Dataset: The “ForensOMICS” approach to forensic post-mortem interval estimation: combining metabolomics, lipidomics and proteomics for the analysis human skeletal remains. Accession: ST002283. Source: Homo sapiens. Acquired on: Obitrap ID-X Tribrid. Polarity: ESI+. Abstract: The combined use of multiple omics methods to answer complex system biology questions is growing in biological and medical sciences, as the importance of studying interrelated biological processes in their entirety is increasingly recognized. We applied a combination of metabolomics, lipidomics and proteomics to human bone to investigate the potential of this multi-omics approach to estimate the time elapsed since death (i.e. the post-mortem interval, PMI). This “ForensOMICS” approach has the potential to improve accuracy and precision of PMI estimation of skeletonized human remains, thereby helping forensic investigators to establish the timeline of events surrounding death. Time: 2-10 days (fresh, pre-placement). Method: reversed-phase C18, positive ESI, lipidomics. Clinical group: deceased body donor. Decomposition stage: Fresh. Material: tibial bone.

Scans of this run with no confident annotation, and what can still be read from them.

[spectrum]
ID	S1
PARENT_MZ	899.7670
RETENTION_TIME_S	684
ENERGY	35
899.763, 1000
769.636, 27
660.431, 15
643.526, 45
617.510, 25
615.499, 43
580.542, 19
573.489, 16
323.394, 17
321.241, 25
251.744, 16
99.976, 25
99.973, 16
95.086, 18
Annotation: Fragments with one fitting formula: 95.086 C7H11+.

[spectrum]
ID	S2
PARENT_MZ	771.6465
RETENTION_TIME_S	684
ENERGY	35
771.651, 1000 = precursor
573.924, 13
571.472, 19
549.491, 19
543.441, 27
521.460, 23
441.659, 11
245.219, 10
177.112, 22
133.086, 48
109.101, 15 = C8H13+
89.060, 68
87.044, 24 = C4H7O2+
85.101, 13 = C6H13+
Annotation: Ion C47H88NaO6+, likely [M+Na]+ of C47H88O6; structure open. Class: Glycerolipids. A better scan would help confirm this. The spectrum may be mixed.

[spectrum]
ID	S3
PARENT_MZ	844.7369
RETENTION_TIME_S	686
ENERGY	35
827.714, 221 = C53H95O6+ loss of NH3
685.281, 144
599.497, 146
576.512, 162 = C37H68O4+•
575.503, 301 = C37H67O4+
573.490, 219
547.471, 393 = C35H63O4+
523.464, 270
522.460, 255
489.379, 139
424.361, 149
177.112, 486
133.086, 828
89.060, 1000
Annotation: Ion C53H98NO6+, likely [M+NH4]+ of C53H94O6; structure open. Class: Glycerolipids. A better scan would help confirm this. The spectrum may be mixed.

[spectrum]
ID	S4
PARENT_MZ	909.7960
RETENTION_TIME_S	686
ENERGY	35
578.522, 902
577.520, 545 = C37H69O4+
483.245, 140
339.289, 338 = C21H39O3+
313.274, 222 = C19H37O3+
299.202, 163
177.112, 335
155.099, 139
133.086, 1000
131.071, 157 = C6H11O3+
117.091, 254 = C6H13O2+
109.101, 221 = C8H13+
97.101, 178 = C7H13+
95.085, 180 = C7H11+
Annotation: Tentative composition C59H105O6+. The spectrum may be mixed.

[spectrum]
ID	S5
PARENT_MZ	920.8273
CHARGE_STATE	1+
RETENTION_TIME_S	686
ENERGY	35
885.790, 307 = C57H105O6+ loss of H2O + NH3
621.538, 184
620.534, 109
619.527, 144
605.551, 905 = C39H73O4+
603.534, 434 = C39H71O4+
602.523, 108
601.520, 1000
577.519, 139 = C37H69O4+
263.237, 120 = C18H31O+
133.086, 123
121.101, 119
109.101, 154 = C8H13+
95.085, 222 = C7H11+
Annotation: Composition C57H110NO7+; not identified further. Class: Glycerolipids.

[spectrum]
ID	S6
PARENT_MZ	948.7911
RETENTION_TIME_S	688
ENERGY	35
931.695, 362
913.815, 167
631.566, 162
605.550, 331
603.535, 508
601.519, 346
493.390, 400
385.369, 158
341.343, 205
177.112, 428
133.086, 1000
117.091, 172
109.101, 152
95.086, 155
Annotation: Tentative composition C61H104NO6+. The spectrum may be mixed.

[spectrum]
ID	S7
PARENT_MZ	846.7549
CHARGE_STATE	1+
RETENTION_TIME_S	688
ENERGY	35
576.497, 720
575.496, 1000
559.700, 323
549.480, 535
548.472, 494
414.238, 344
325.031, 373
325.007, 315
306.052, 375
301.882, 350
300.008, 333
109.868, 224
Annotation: Composition C53H100NO6+; not identified further.

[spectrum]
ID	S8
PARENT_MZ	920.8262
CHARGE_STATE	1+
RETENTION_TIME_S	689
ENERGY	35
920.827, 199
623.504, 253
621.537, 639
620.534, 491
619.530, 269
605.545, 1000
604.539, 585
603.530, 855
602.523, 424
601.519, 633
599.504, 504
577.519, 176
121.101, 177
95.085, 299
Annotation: Composition C57H110NO7+; not identified further. A better scan would help confirm this.

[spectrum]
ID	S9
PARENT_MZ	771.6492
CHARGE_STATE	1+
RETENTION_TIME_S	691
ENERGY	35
771.649, 1000 = precursor
599.505, 10
571.467, 11 = C35H64NaO4+
549.490, 15 = C35H65O4+
543.440, 15 = C33H60NaO4+
521.459, 12
515.409, 16 = C31H56NaO4+
493.423, 12
489.394, 11 = C31H53O4+
209.194, 10
177.113, 12
133.086, 37
89.060, 37
87.044, 11 = C4H7O2+
Annotation: Tentative composition C47H88NaO6+. The spectrum may be mixed.

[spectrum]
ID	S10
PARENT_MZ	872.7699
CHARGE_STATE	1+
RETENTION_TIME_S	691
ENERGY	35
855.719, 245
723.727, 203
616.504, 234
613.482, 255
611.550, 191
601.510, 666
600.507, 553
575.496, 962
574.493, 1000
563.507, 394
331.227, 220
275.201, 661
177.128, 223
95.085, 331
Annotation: Tentative composition C55H102NO6+.

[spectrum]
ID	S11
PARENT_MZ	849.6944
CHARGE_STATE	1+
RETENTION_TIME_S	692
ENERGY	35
849.695, 1000 = precursor
601.521, 6 = C39H69O4+
595.470, 22
573.489, 14 = C37H65O4+
569.455, 33
567.439, 10
547.473, 23 = C35H63O4+
545.458, 10 = C35H61O4+
121.101, 7
109.101, 8 = C8H13+
95.085, 9 = C7H11+
Annotation: Tentative composition C53H94NaO6+.

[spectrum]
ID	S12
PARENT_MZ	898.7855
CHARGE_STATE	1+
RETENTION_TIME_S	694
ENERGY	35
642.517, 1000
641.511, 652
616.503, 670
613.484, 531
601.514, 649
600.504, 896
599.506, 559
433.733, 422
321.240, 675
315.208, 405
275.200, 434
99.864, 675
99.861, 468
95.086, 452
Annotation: Tentative composition C57H104NO6+.

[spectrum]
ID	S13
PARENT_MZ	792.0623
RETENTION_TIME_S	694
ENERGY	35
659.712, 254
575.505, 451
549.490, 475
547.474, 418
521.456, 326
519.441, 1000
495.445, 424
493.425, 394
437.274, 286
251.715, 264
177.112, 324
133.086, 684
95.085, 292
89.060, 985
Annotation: Fragments with one fitting formula: 95.085 C7H11+, 89.060 C4H9O2+. The spectrum may be mixed.

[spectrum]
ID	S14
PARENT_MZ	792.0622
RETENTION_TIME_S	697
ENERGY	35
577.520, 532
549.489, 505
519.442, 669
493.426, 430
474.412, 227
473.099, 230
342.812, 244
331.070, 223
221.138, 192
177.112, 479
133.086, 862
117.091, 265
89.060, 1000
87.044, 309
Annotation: Fragments with one fitting formula: 117.091 C6H13O2+, 89.060 C4H9O2+, 87.044 C4H7O2+. The spectrum may be mixed.

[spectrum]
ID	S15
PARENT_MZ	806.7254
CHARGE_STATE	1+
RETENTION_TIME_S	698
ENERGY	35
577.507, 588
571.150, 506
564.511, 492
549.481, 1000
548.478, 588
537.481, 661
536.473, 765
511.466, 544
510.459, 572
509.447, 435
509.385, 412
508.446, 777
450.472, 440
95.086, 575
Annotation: Tentative composition C50H96NO6+. Much of the strong signal is not assigned to this ion.

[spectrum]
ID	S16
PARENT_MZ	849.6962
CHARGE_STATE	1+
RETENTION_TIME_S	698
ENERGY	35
849.695, 1000 = precursor
804.782, 10
621.488, 9 = C39H66NaO4+
595.470, 15
593.457, 8
573.488, 11 = C37H65O4+
571.470, 11
569.456, 20
567.439, 13
547.473, 12 = C35H63O4+
540.536, 14
522.526, 51
284.295, 9
95.085, 11 = C7H11+
Annotation: Tentative composition C53H94NaO6+. Class: Glycerolipids.

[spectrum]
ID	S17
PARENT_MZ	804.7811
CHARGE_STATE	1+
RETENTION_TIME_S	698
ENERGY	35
804.782, 67 = precursor
786.771, 246 = C52H100NO3+ loss of H2O
548.541, 91 = C36H70NO2+
540.536, 366 = C34H70NO3+
522.526, 1000 = C34H68NO2+
504.515, 147 = C34H66NO+
302.306, 61 = C18H40NO2+
284.295, 281 = C18H38NO+
266.284, 239 = C18H36N+
256.264, 154 = C16H34NO+
133.086, 43
Annotation: Ion C52H102NO4+, likely [M+H]+ of C52H101NO4; structure open. Class: Sphingolipids.

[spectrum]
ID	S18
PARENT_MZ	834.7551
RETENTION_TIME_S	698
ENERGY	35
817.594, 330
635.382, 228
575.495, 179
574.493, 189 = C37H66O4+•
537.480, 378
536.477, 323
535.468, 201
405.895, 173
335.988, 194
227.200, 165 = C14H27O2+
221.139, 197
177.112, 504
133.086, 999
89.060, 1000
Annotation: Tentative composition C52H100NO6+.

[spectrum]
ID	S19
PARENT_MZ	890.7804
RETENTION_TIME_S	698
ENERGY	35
855.744, 194 = C55H99O6+ loss of H2O + NH3
617.514, 651 = C39H69O5+
601.521, 155 = C39H69O4+
591.498, 477 = C37H67O5+
579.528, 321
578.523, 220
577.520, 1000 = C37H69O4+
575.503, 203 = C37H67O4+
573.488, 274 = C37H65O4+
389.998, 136
271.698, 132
215.881, 133
109.101, 156 = C8H13+
95.085, 250 = C7H11+
Annotation: Tentative composition C55H104NO7+.

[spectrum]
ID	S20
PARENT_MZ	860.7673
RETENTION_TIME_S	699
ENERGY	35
843.638, 387
446.733, 170
341.343, 242
298.801, 159
286.054, 159
221.138, 219
189.227, 150
177.112, 446
133.086, 1000
128.984, 111
101.988, 118
97.101, 125 = C7H13+
Annotation: Ion C54H102NO6+, likely [M+NH4]+ of C54H98O6; structure open. A better scan would help confirm this. The spectrum may be mixed.

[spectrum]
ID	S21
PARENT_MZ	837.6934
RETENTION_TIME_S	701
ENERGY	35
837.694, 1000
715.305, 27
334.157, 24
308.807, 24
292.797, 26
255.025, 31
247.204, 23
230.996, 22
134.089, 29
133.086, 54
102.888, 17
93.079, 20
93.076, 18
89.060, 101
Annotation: Composition C52H94NaO6+; not identified further. Another ion of the same compound would help confirm this. The spectrum may be mixed.

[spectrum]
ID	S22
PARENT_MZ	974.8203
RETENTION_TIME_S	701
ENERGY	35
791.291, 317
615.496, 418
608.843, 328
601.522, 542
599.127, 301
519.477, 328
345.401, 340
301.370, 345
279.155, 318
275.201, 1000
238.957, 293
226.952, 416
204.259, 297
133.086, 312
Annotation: Tentative composition C63H108NO6+. Much of the strong signal is not assigned to this ion.

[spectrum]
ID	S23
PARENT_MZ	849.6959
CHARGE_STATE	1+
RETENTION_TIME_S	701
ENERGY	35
849.695, 1000 = precursor
804.781, 6
623.501, 10
599.506, 7 = C39H67O4+
595.470, 6
593.455, 10 = C37H62NaO4+
571.470, 14
569.456, 12
567.439, 17
549.488, 9 = C35H65O4+
545.457, 10 = C35H61O4+
522.525, 24
121.101, 6
95.085, 8 = C7H11+
Annotation: Tentative composition C53H94NaO6+. Class: Glycerolipids.

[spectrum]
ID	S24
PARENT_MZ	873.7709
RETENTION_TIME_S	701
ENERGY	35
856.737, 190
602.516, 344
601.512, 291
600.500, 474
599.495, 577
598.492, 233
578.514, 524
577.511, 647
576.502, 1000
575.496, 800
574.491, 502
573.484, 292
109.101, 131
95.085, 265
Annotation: Composition C55H102NO6+; not identified further. The selected precursor is its M+1 isotope peak.

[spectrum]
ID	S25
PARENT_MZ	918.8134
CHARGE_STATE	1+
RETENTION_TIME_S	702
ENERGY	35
647.504, 231
623.504, 237
619.526, 117
607.559, 77
605.550, 85 = C39H73O4+
603.535, 68 = C39H71O4+
575.504, 1000 = C37H67O4+
313.274, 61 = C19H37O3+
311.237, 62 = C22H31O+
177.112, 69
133.086, 137
119.085, 60 = C9H11+
109.101, 83 = C8H13+
95.085, 125 = C7H11+
Annotation: Ion C57H108NO7+, likely [M+NH4]+ of C57H104O7; structure open.

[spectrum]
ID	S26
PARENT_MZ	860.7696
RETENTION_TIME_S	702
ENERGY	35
843.640, 421
588.507, 100
587.467, 453
563.495, 225
562.493, 162 = C36H66O4+•
551.504, 316 = C35H67O4+
385.369, 167 = C24H49O3+
341.342, 295 = C22H45O2+
275.201, 421 = C18H27O2+
221.138, 144
177.112, 420
133.086, 1000
117.091, 108 = C6H13O2+
97.101, 109 = C7H13+
Annotation: Tentative composition C54H102NO6+. The spectrum may be mixed.

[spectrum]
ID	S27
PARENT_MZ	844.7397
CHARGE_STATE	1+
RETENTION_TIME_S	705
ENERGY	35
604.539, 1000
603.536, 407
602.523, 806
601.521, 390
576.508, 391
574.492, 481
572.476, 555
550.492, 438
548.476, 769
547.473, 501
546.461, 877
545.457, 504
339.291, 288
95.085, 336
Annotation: Composition C53H98NO6+; not identified further.

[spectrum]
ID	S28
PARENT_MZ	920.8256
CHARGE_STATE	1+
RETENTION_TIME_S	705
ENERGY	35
903.663, 255
647.504, 325
623.504, 229
621.545, 164 = C39H73O5+
619.530, 321 = C39H71O5+
605.551, 412 = C39H73O4+
603.535, 159 = C39H71O4+
575.504, 1000 = C37H67O4+
357.337, 131 = C22H45O3+
313.310, 134 = C20H41O2+
177.112, 251
133.086, 622
117.091, 123 = C6H13O2+
95.085, 215 = C7H11+
Annotation: Tentative composition C57H110NO7+. The spectrum may be mixed.

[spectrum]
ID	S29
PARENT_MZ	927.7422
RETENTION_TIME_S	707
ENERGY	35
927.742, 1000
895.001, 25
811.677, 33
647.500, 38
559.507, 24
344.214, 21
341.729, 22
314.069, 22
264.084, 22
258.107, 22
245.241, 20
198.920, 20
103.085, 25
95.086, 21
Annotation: Composition C59H100NaO6+; not identified further. A better scan would help confirm this.
